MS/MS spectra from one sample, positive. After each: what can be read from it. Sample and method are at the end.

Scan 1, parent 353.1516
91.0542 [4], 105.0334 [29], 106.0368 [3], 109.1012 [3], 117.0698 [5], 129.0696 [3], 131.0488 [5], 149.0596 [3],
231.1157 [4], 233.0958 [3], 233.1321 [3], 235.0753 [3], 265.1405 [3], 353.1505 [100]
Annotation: By mass alone: 117.0698 C9H9+, 109.1012 C8H13+, 91.0542 C7H7+. Formula candidates: C17H25N2O4S+ (88% of fragment height). Eluted at 14.9 min.

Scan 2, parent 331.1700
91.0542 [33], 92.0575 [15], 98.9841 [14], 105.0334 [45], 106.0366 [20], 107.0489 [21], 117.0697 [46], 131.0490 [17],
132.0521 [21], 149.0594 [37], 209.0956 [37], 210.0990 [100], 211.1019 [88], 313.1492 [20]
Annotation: By mass alone: 117.0697 C9H9+, 91.0542 C7H7+. Possible markers: 91.0542 (benzyl or tropylium). Eluted at 14.8 min.

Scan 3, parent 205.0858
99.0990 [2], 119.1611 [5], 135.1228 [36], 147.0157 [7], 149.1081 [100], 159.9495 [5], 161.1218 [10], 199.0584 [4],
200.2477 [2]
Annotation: Best ion formula, uncertain: C12H13O3+. A better scan would help confirm this. Some main peaks are unassigned, so the spectrum may be mixed. Eluted at 14.4 min.

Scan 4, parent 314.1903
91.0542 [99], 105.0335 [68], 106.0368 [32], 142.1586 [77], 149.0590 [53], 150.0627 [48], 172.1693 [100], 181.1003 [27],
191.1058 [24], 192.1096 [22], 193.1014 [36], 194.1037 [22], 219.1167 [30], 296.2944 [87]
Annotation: Best ion formula, uncertain: C23H24N+. Another ion of the same compound would help confirm this. Eluted at 16.7 min.

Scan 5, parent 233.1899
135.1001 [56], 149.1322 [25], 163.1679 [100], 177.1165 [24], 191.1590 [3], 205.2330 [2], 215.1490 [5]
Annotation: Ion formula C16H25O+; adduct and structure open. A better scan would help confirm this. Some main peaks are unassigned, so the spectrum may be mixed. Eluted at 16.4 min.

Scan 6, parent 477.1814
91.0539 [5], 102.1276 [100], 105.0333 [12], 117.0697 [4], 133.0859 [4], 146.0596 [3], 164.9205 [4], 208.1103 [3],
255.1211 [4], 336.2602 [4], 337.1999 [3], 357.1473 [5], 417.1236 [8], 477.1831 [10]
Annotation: By mass alone: 102.1276 C6H16N+, 91.0539 C7H7+. Eluted at 16.9 min.

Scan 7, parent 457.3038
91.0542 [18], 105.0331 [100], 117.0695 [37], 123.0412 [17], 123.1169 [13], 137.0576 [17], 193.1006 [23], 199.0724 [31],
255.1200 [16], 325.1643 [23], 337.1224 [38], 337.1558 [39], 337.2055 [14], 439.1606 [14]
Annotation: By mass alone: 123.1169 C9H15+, 117.0695 C9H9+, 91.0542 C7H7+. Possible markers: 91.0542 (benzyl or tropylium). Eluted at 15.8 min.

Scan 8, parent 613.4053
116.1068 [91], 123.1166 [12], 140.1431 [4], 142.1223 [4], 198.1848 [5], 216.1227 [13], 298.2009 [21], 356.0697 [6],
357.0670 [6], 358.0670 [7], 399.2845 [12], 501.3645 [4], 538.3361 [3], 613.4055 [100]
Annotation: Likely formula C32H56N2O9 ([M+H]+, ion C32H57N2O9+). A better scan would help confirm this. Eluted at 16.1 min.

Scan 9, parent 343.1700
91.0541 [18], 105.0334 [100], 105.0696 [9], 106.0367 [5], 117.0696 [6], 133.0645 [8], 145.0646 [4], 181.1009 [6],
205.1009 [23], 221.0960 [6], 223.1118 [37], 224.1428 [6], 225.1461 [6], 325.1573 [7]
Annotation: Likely formula C24H22O2 ([M+H]+, ion C24H23O2+). Eluted at 15.8 min.
Chance of each structure for C24H22O2 [M+H]+: 1,3,6-triphenylhexane-1,6-dione, O=C(CCC(CC(=O)c1ccccc1)c1ccccc1)c1ccccc1 (0.09); O=C(CC(C(=O)CCc1ccccc1)c1ccccc1)c1ccccc1 (in silico) (0.05); not listed (0.86)

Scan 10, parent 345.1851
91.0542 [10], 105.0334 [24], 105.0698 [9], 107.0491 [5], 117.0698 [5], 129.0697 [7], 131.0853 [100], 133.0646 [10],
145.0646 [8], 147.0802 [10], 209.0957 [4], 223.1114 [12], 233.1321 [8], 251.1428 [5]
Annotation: Best ion formula, uncertain: C24H25O2+. Eluted at 15.6 min.

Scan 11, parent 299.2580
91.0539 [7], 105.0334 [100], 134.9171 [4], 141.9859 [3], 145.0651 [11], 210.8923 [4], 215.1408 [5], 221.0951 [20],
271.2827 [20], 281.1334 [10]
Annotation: Ion formula C18H35O3+; adduct and structure open. Another ion of the same compound would help confirm this. Eluted at 16.5 min.

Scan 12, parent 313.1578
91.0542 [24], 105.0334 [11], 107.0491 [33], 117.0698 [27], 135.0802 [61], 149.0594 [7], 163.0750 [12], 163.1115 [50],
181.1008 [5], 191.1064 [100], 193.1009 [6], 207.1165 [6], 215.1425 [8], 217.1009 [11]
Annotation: Best ion formula, uncertain: C23H21O+. Another ion of the same compound would help confirm this. Eluted at 15.5 min.

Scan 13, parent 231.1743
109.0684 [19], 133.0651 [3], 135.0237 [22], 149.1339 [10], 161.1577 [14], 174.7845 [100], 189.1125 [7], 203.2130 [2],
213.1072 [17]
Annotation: Ion formula C16H23O+; adduct and structure open. A better scan would help confirm this. Some main peaks are unassigned, so the spectrum may be mixed. Eluted at 14.9 min.

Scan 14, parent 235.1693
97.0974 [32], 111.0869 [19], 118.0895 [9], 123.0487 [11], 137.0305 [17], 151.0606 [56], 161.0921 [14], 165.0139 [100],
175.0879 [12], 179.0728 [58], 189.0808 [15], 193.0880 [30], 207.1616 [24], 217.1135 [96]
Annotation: Ion formula C15H23O2+; adduct and structure open. A better scan would help confirm this. Some main peaks are unassigned, so the spectrum may be mixed. Eluted at 15.0 min.

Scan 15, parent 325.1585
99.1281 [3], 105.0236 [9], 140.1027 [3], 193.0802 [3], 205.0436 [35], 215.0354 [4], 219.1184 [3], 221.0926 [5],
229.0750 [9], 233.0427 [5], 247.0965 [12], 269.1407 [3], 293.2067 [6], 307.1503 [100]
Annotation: Ion formula C24H21O+; adduct and structure open. A better scan would help confirm this. Eluted at 16.7 min.

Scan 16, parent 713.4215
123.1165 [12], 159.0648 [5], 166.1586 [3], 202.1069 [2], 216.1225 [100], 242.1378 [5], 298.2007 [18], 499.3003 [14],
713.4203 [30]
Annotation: Best ion formula, uncertain: C36H61N2O12+. Eluted at 16.2 min.

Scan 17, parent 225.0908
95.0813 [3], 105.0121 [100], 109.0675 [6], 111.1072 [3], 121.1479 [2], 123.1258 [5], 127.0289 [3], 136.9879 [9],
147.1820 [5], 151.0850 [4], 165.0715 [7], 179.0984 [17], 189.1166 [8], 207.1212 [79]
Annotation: Ion formula C15H13O2+; adduct and structure open. A better scan would help confirm this. Some main peaks are unassigned, so the spectrum may be mixed. Eluted at 15.3 min.

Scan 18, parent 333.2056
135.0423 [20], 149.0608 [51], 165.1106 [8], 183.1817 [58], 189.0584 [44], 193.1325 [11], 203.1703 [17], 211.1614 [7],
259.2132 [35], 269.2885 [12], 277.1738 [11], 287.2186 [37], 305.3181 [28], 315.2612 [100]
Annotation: Ion formula C20H29O4+; adduct and structure open. A better scan would help confirm this. Some main peaks are unassigned, so the spectrum may be mixed. Eluted at 16.0 min.

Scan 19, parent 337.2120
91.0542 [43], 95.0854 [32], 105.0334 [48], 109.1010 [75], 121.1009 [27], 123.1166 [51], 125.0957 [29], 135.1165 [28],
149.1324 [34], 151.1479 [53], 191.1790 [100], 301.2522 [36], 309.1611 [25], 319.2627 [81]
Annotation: By mass alone: 151.1479 C11H19+, 123.1166 C9H15+, 109.1010 C8H13+. Eluted at 15.4 min.

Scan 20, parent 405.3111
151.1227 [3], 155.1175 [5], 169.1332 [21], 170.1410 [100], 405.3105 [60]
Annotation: Formula candidates: C24H41N2O3+ (94% of fragment height). The first would be C24H40N2O3 as [M+H]+. If C24H41N2O3+: main product ions: 169.1332 C9H17N2O+, 155.1175 C8H15N2O+. Eluted at 15.3 min.

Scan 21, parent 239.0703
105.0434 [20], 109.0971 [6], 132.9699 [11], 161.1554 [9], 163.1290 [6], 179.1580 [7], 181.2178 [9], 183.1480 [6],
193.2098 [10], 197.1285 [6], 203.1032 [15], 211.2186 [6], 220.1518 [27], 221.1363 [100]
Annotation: Best ion formula, uncertain: C15H11O3+. A better scan would help confirm this. Some main peaks are unassigned, so the spectrum may be mixed. Eluted at 14.6 min.

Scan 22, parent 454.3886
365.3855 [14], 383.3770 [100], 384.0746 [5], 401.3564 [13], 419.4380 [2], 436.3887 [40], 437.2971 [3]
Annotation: Best ion formula, uncertain: C27H52NO4+. Eluted at 16.0 min.

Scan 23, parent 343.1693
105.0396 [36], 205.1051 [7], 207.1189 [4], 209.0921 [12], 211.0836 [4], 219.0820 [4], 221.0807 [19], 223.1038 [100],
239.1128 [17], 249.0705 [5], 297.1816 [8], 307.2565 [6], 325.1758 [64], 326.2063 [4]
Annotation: Best ion formula, uncertain: C24H23O2+. A better scan would help confirm this. Some main peaks are unassigned, so the spectrum may be mixed. Eluted at 14.8 min.

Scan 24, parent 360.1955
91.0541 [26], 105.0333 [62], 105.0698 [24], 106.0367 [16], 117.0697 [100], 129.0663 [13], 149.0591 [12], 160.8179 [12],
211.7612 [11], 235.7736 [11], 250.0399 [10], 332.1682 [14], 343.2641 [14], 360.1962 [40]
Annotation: Best ion formula, uncertain: C24H26NO2+. Eluted at 15.3 min.

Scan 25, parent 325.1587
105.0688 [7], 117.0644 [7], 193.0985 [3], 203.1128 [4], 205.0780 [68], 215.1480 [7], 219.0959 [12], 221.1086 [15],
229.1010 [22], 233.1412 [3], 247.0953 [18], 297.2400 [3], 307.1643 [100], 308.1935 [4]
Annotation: Ion formula C24H21O+; adduct and structure open. A better scan would help confirm this. Some main peaks are unassigned, so the spectrum may be mixed. Eluted at 14.5 min.

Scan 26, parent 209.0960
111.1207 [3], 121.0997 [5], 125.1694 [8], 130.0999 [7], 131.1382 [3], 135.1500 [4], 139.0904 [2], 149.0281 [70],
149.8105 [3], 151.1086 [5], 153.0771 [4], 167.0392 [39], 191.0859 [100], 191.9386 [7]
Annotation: Mass differences fit H2O to 191.0859. Best ion formula, uncertain: C15H13O+. Some main peaks are unassigned, so the spectrum may be mixed. Eluted at 15.9 min.

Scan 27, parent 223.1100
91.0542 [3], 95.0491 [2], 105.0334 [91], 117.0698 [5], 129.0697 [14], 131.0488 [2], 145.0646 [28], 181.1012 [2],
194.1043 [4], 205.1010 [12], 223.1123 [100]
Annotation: Fragment formulas: 145.0646 C10H9O+, 105.0334 C7H5O+. Likely formula C16H14O ([M+H]+, ion C16H15O+). Eluted at 16.2 min.
Chance of each structure for C16H14O [M+H]+: Dypnone, CC(=CC(=O)c1ccccc1)c1ccccc1 (0.07); 3-(4-methylphenyl)-1-phenylprop-2-en-1-one, Cc1ccc(C=CC(=O)c2ccccc2)cc1 (0.07); 3-cyclohepta-1,3,6-trien-1-yl-1-phenylprop-2-en-1-one, O=C(C=CC1=CC=CCC=C1)c1ccccc1 (0.07); 3-cyclohepta-1,4,6-trien-1-yl-1-phenylprop-2-en-1-one, O=C(C=CC1=CCC=CC=C1)c1ccccc1 (0.03); not listed (0.76)

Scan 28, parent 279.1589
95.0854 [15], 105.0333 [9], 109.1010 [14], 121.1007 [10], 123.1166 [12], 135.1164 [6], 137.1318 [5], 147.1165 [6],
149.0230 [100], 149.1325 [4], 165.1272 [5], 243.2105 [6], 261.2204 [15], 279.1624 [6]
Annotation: Fragment formulas: 149.0230 C8H5O3+, 95.0854 C7H11+. Likely formula C16H22O4 ([M+H]+, ion C16H23O4+). Eluted at 14.6 min.
Chance of each structure for C16H22O4 [M+H]+: Dibutyl phthalate, CCCCOC(=O)c1ccccc1C(=O)OCCCC (0.20); Diisobutyl phthalate, CC(C)COC(=O)c1ccccc1C(=O)OCC(C)C (0.11); MEHP, CCCCC(CC)COC(=O)c1ccccc1C(=O)O (0.06); Octyl hydrogen phthalate, CCCCCCCCOC(=O)c1ccccc1C(=O)O (0.04); not listed (0.59)

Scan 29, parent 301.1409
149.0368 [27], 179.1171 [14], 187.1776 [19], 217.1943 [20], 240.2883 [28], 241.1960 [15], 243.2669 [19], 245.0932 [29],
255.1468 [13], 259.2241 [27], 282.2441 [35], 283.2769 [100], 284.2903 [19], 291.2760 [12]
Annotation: Best ion formula, uncertain: C16H22NaO4+. Some main peaks are unassigned, so the spectrum may be mixed. Eluted at 15.2 min.

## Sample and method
Organism or sample type: Homo sapiens
Mass spectrometer: LTQ Orbitrap Velos
Preparation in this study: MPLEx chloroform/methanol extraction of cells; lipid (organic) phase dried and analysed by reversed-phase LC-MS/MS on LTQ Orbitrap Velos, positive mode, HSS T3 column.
Extract: MPLEx chloroform/methanol, lipid phase
Treatment: mock infection
Material: primary human airway epithelial cells
Time: 48 h
Method: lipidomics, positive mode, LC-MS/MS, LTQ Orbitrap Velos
Dataset: Primary human airway epithelial cells lipidome response to an icMERS coronavirus
MassIVE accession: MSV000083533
